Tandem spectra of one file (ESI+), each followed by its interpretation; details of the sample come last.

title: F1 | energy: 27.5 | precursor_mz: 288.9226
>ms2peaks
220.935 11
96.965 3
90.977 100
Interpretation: Likely inorganic or metal-containing ion. This scan alone may not settle the call. Elutes at 1.6 min.

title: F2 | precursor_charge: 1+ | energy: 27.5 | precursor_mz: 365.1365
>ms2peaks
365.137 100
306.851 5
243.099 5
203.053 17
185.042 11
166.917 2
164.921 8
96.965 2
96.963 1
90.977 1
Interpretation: Ion formula probably C20H22NaO5+. This ion alone may not settle the call. Elutes at 1.5 min.

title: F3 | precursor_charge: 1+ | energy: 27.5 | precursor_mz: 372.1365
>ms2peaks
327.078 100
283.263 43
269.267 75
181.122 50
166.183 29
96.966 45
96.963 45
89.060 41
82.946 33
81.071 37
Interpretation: Losses from the precursor: C2H7N to 327.078. By mass alone: 89.060 C4H9O2+, 81.071 C6H9+. Often a marker: 89.060 (polyethylene glycol unit); isomers are possible. No formula scored well. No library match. Elutes at 1.4 min.

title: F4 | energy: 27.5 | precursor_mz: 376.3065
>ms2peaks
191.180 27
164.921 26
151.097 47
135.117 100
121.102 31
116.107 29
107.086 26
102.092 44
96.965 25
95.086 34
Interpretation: Ion formula probably C20H42NO5+. Elutes at 1.4 min.
Fragment ions: 191.180 C14H23+ loss of C6H19NO5 | 151.097 C6H15O4+ | 135.117 C10H15+ | 121.102 C9H13+ | 107.086 C8H11+ | 95.086 C7H11+

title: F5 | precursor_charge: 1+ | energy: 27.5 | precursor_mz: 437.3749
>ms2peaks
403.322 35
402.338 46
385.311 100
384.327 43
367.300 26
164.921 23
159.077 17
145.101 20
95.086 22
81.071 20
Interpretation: Losses from the precursor: H2O + NH3 to 402.338. By mass alone: 159.077 C6H11N2O3+, 145.101 C11H13+, 95.086 C7H11+, 81.071 C6H9+. No formula scored well. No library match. Elutes at 1.6 min.

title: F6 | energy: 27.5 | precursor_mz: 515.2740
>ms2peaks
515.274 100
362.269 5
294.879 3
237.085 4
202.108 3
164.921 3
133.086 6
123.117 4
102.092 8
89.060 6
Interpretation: Ion formula probably C26H40N2NaO7+. This ion alone may not settle the call. Elutes at 1.4 min.
Fragment ions: 515.274 C26H40N2NaO7+ precursor | 362.269 C22H36NO3+ loss of C4H4NNaO4 | 237.085 C9H14N2NaO4+ | 202.108 C9H16NO4+ | 123.117 C9H15+ | 102.092 C5H12NO+

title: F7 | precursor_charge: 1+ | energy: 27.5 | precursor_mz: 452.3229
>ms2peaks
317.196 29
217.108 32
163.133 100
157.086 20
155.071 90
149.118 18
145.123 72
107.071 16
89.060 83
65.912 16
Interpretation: Likely Bis[2-(2-butoxyethoxy)ethyl] hexandioate, CCCCOCCOCCOC(=O)CCCCC(=O)OCCOCCOCCCC (C22H42O8, [M+NH4]+). Elutes at 1.4 min.
Candidates for C22H42O8 [M+NH4]+, with the chance of each: 71% Bis[2-(2-butoxyethoxy)ethyl] hexandioate, CCCCOCCOCCOC(=O)CCCCC(=O)OCCOCCOCCCC | 29% not listed
Fragment ions: 217.108 C10H17O5+ | 163.133 C8H19O3+ | 157.086 C8H13O3+ | 155.071 C8H11O3+ | 149.118 C7H17O3+ | 145.123 C8H17O2+ | 107.071 C4H11O3+ | 89.060 C4H9O2+

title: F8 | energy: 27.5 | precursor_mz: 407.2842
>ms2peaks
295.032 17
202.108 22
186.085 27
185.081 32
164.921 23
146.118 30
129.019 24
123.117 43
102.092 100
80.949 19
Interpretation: Ion formula C20H40NO7+; adduct and structure open. What was isolated is the M+1 isotope of that ion. Elutes at 1.5 min.

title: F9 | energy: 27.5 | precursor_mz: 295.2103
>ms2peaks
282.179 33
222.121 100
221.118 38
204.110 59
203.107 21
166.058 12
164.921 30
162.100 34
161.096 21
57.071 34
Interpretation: Ion formula C17H28NO3+; adduct and structure open. What was isolated is the M+1 isotope of that ion. The spectrum may be mixed. Elutes at 1.5 min.

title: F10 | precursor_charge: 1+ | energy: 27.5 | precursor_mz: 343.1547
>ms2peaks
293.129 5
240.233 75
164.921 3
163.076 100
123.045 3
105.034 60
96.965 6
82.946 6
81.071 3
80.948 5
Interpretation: Ion formula probably C20H23O5+. This ion alone may not settle the call. Elutes at 1.6 min.
Fragment ions: 163.076 C10H11O2+ loss of C10H12O3 | 105.034 C7H5O+

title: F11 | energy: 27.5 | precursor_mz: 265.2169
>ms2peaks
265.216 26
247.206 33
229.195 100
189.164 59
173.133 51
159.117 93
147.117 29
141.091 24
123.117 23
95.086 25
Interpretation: Losses from the precursor: H2O to 247.206, 2 H2O to 229.195. By mass alone: 147.117 C11H15+, 141.091 C8H13O2+, 123.117 C9H15+, 95.086 C7H11+. No formula scored well. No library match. Elutes at 1.6 min.

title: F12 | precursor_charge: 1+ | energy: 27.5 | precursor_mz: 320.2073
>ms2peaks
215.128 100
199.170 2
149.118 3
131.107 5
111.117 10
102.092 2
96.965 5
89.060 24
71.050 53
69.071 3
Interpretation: Likely Tributyrin (C4:0), CCCC(=O)OCC(COC(=O)CCC)OC(=O)CCC (C15H26O6, [M+NH4]+). Elutes at 1.4 min.
Candidates for C15H26O6 [M+NH4]+, with the chance of each: 80% Tributyrin (C4:0), CCCC(=O)OCC(COC(=O)CCC)OC(=O)CCC | 4% 2,3-bis(2-methylpropanoyloxy)propyl 2-methylpropanoate, CC(C)C(=O)OCC(COC(=O)C(C)C)OC(=O)C(C)C | 16% not listed
Fragment ions: 215.128 C11H19O4+ loss of C4H11NO2 | 131.107 C7H15O2+ loss of C8H15NO4 | 111.117 C8H15+ | 89.060 C4H9O2+ | 71.050 C4H7O+

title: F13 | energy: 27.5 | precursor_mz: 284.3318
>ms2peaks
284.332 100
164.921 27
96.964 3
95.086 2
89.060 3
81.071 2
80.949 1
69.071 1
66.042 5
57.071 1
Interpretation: Ion formula C19H42N+; adduct and structure open. This scan alone may not settle the call. Elutes at 1.6 min.

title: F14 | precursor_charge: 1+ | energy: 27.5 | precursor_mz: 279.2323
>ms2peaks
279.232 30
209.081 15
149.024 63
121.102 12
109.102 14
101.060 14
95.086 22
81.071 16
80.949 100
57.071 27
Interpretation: Ion formula probably C18H31O2+. This scan alone may not settle the call. Some main peaks are unassigned, so the spectrum may be mixed. The spectrum may be mixed. Elutes at 1.5 min.

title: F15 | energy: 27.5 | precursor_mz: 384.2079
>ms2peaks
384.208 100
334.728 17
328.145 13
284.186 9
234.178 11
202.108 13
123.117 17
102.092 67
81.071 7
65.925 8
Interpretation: Ion formula C18H32NaO7+; adduct and structure open. What was isolated is the M+1 isotope of that ion. Elutes at 1.4 min.

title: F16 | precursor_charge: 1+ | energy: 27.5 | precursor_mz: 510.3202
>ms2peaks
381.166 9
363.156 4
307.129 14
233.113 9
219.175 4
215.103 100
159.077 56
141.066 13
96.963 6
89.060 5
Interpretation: Likely formula C26H40N2O7 ([M+NH4]+, ion C26H44N3O7+). Elutes at 1.4 min.
Candidates for C26H40N2O7 [M+NH4]+, with the chance of each: 15% CCC(=O)OCCNC(=O)C(=O)NCCOC(=O)CCc1cc(C(C)(C)C)c(O)c(C(C)(C)C)c1 (in silico) | 85% not listed
Fragment ions: 381.166 C18H25N2O7+ loss of C8H19N | 233.113 C9H17N2O5+ | 219.175 C15H23O+ | 215.103 C9H15N2O4+ | 159.077 C6H11N2O3+ | 141.066 C6H9N2O2+

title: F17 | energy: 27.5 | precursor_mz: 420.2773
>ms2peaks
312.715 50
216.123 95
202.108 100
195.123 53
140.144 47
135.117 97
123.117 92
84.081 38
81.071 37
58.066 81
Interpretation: By mass alone: 140.144 C9H18N+, 135.117 C10H15+, 123.117 C9H15+, 84.081 C5H10N+, 81.071 C6H9+. Often a marker: 84.081 (lysine or pipecolate immonium); isomers are possible. Candidate ion formulas, none certain: C21H42NO5S+ 0.09. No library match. The spectrum may be mixed. Elutes at 1.5 min.

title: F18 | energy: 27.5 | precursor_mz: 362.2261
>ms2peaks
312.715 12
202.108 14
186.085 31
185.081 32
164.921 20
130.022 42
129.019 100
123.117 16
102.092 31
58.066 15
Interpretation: Ion formula C18H33O7+; adduct and structure open. What was isolated is the M+1 isotope of that ion. Elutes at 1.5 min.

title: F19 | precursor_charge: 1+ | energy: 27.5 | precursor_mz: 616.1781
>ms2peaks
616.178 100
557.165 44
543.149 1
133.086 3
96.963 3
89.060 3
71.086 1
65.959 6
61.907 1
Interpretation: By mass alone: 133.086 C6H13O3+, 89.060 C4H9O2+. Candidate ion formulas, none certain: C35H29F3NO4S+ 0.19. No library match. Elutes at 1.6 min.

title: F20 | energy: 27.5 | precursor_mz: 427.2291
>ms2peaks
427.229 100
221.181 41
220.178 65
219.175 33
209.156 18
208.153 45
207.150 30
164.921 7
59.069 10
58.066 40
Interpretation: No formula scored well. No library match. The spectrum may be mixed. Elutes at 1.4 min.

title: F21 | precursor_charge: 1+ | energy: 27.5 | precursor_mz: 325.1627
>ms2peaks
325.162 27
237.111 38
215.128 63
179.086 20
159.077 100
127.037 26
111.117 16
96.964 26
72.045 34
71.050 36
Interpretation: Ion formula C15H26NaO6+; adduct and structure open. Elutes at 1.5 min.
Fragment ions: 325.162 C15H26NaO6+ precursor | 237.111 C11H18NaO4+ loss of C4H8O2 | 215.128 C11H19O4+ loss of C4H7NaO2 | 127.037 C4H8NaO3+ loss of C11H18O3 | 111.117 C8H15+ | 71.050 C4H7O+

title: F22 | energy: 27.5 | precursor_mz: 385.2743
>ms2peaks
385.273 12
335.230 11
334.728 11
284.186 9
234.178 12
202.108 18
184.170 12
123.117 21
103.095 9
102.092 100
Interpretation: By mass alone: 123.117 C9H15+, 102.092 C5H12NO+. No formula scored well. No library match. Elutes at 1.5 min.

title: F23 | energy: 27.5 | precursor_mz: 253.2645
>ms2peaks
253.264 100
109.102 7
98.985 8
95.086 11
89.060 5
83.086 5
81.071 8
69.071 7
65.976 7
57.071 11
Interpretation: By mass alone: 109.102 C8H13+, 95.086 C7H11+, 83.086 C6H11+, 81.071 C6H9+, 69.071 C5H9+. No formula scored well. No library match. The spectrum may be mixed. Elutes at 1.6 min.

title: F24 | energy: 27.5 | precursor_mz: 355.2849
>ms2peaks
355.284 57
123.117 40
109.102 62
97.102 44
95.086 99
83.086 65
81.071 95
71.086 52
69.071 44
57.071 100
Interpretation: By mass alone: 123.117 C9H15+, 109.102 C8H13+, 97.102 C7H13+, 95.086 C7H11+, 83.086 C6H11+, 81.071 C6H9+, 71.086 C5H11+. No formula scored well. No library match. Elutes at 1.6 min.

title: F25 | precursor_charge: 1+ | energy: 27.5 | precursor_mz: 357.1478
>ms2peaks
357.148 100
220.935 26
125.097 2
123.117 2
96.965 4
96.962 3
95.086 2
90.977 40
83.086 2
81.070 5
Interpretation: By mass alone: 125.097 C8H13O+, 123.117 C9H15+, 95.086 C7H11+, 83.086 C6H11+, 81.070 C6H9+. No formula scored well. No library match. The spectrum may be mixed. Elutes at 1.6 min.

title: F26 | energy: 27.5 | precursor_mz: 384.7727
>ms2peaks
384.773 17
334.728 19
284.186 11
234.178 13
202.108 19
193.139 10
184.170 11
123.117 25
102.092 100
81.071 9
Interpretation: By mass alone: 123.117 C9H15+, 102.092 C5H12NO+, 81.071 C6H9+. No formula scored well. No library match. Elutes at 1.5 min.

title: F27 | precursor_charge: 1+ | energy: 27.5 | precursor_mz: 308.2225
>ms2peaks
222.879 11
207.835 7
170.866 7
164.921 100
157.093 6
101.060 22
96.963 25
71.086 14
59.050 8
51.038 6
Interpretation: Ion formula C18H30NO3+; adduct and structure open. This ion alone may not settle the call. Some main peaks are unassigned, so the spectrum may be mixed. Elutes at 1.5 min.

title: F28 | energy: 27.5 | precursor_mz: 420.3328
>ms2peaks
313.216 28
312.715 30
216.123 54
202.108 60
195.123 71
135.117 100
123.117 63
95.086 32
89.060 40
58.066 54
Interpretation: Candidate ion formulas, none certain: C22H46NO6+ 0.82. Assuming C22H46NO6+: fragments: 216.123 C10H18NO4+, 202.108 C9H16NO4+, 195.123 C8H19O5+, 135.117 C10H15+, 123.117 C9H15+, 95.086 C7H11+. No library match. Elutes at 1.4 min.

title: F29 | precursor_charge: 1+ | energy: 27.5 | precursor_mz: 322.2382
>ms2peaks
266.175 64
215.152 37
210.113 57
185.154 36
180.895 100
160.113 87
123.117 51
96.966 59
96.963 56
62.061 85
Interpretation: Ion formula probably C19H32NO3+. Elutes at 1.6 min.

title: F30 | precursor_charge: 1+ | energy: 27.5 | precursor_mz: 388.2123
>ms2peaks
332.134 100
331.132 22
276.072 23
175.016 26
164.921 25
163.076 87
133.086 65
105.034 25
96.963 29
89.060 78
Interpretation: Ion formula probably C22H30NO5+. The call may need more than this one scan. Elutes at 1.5 min.

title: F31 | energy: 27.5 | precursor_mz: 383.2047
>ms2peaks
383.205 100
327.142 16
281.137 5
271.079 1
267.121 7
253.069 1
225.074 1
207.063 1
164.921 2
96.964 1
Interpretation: Likely Tributyl citrate, CCCCOC(=O)CC(O)(CC(=O)OCCCC)C(=O)OCCCC (C18H32O7, [M+Na]+). Class: Carboxylic acids and derivatives. Elutes at 1.5 min.
Candidates for C18H32O7 [M+Na]+, with the chance of each: 89% Tributyl citrate, CCCCOC(=O)CC(O)(CC(=O)OCCCC)C(=O)OCCCC | 6% tris(2-methylpropyl) 2-hydroxypropane-1,2,3-tricarboxylate, CC(C)COC(=O)CC(O)(CC(=O)OCC(C)C)C(=O)OCC(C)C | 5% not listed
Fragment ions: 383.205 C18H32NaO7+ precursor | 327.142 C14H24NaO7+ loss of C4H8 | 281.137 C13H22NaO5+ loss of C5H10O2 | 271.079 C10H16NaO7+ loss of C8H16 | 267.121 C12H20NaO5+ loss of C6H12O2 | 253.069 C10H14NaO6+ loss of C8H18O | 225.074 C9H14NaO5+ loss of C9H18O2 | 207.063 C9H12NaO4+ loss of C9H20O3

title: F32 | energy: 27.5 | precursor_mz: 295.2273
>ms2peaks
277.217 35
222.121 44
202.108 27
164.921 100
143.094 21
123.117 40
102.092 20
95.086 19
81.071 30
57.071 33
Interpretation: Ion formula C18H31O3+; adduct and structure open. Some main peaks are unassigned, so the spectrum may be mixed. The spectrum may be mixed. Elutes at 1.5 min.

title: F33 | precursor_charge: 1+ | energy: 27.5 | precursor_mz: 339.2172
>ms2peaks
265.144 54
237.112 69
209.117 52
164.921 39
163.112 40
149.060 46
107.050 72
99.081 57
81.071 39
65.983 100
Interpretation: Ion formula probably C19H31O5+. Elutes at 1.6 min.
Fragment ions: 265.144 C15H21O4+ loss of C4H10O | 237.112 C13H17O4+ loss of C6H14O | 209.117 C12H17O3+ loss of C7H14O2 | 163.112 C11H15O+ loss of C8H16O4 | 149.060 C9H9O2+ loss of C10H22O3 | 107.050 C7H7O+ | 99.081 C6H11O+ | 81.071 C6H9+

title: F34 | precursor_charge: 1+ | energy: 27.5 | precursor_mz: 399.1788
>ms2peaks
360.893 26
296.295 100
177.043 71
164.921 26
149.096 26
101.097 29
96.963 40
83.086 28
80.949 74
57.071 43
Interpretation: Ion formula C18H32KO7+; adduct and structure open. This ion alone may not settle the call. Some main peaks are unassigned, so the spectrum may be mixed. Elutes at 1.5 min.

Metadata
Species: Homo sapiens
MS platform: Thermo Q Exactive Orbitrap
Run details: material: adipose tissue; extract: acetonitrile phase (polar lipids); clinical group: healthy; extraction phase: ACN; sample source: Abdominal WAT; chromatography: Reversed phase; Thermo Accucore C18 (150 x 2.1mm,2.6um)
Study: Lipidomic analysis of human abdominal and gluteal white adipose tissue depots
